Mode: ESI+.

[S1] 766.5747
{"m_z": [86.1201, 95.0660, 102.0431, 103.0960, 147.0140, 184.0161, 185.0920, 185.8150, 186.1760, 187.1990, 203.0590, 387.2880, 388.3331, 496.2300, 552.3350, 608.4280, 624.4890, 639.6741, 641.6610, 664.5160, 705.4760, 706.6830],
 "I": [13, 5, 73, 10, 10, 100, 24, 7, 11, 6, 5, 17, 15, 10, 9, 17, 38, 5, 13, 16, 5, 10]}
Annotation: Best ion formula, uncertain: C44H81NO7P+. Elutes at 27.8 min.

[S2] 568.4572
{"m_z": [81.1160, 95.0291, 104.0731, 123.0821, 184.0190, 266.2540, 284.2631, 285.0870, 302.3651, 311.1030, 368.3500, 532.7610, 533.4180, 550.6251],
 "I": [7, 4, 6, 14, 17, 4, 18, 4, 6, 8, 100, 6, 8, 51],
 "assignment": ["", "", "", "", "", "", "", "", "", "", "C23H46NO2+", "", "C33H57O5+", ""]}
Annotation: Best ion formula, uncertain: C33H62NO6+. (p = 0.57). Elutes at 27.8 min.

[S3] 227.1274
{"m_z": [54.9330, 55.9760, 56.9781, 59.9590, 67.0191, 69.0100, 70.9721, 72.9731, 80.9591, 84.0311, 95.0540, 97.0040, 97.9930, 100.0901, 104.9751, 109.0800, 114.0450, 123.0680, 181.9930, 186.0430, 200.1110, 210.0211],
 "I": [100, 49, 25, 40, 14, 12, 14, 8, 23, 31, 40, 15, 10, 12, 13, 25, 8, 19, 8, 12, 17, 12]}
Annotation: Best ion formula, uncertain: C12H19O4+. This scan alone may not settle the call. Much of the strong signal is not assigned to this ion. Elutes at 27.8 min.

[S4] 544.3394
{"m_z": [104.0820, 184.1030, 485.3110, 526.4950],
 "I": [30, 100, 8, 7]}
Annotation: Best ion formula, uncertain: C26H52NNaO7P+. Another ion of the same compound would help confirm this. Much of the strong signal is not assigned to this ion. Elutes at 27.8 min.

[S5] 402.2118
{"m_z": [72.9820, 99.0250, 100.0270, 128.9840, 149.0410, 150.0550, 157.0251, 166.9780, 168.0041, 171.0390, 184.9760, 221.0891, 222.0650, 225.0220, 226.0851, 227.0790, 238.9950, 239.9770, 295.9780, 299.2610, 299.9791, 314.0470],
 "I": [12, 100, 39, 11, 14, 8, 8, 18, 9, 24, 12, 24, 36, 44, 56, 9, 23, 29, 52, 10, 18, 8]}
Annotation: Likely siloxane background ion. This scan alone may not settle the call. (p = 0.93). Elutes at 27.8 min.

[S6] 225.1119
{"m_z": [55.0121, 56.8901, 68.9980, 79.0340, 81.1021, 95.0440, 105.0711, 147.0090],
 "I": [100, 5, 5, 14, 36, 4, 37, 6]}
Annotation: The ion is C12H17O4+. This scan alone may not settle the call. Elutes at 27.8 min.

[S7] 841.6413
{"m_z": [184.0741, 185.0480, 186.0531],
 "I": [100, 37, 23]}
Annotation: Best ion formula, uncertain: C47H90N2O8P+. Elutes at 27.8 min.

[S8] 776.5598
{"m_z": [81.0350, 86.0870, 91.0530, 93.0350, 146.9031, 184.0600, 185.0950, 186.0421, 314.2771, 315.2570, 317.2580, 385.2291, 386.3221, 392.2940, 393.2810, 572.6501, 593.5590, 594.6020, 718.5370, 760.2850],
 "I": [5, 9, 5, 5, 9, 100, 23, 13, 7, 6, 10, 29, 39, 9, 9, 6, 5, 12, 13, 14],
 "assignment": ["", "", "C7H7+", "", "", "C8H10NO4+", "C13H13O+", "", "", "", "", "", "", "C27H38NO+", "", "", "", "", "", ""]}
Annotation: Probably PE 40:5, C45H80NO8P, as [M+H-H2O]+. (p = 0.74). Elutes at 27.9 min.

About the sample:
Source: Homo sapiens
Mass spectrometer: Orbitrap Eclipse
Study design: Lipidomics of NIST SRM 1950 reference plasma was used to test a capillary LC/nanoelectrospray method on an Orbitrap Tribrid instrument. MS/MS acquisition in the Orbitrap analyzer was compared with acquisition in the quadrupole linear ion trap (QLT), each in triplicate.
Method: MS/MS in quadrupole linear ion trap
Material: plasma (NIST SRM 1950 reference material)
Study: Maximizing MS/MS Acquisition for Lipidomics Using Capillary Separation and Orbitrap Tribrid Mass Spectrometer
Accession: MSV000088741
